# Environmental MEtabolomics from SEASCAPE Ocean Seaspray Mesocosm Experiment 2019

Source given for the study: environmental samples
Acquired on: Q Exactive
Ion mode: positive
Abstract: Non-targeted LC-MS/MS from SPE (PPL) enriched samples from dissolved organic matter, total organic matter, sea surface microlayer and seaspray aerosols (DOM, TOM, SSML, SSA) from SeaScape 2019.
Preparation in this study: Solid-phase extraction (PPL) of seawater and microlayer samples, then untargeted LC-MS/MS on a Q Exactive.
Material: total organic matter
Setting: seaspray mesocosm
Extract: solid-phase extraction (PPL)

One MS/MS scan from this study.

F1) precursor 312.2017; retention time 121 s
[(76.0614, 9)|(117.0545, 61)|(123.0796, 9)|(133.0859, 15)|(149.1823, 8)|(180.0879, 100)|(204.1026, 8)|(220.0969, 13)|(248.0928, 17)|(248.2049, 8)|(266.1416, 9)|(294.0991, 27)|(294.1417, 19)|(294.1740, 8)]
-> Fragments with one fitting formula: 133.0859 C6H13O3+.
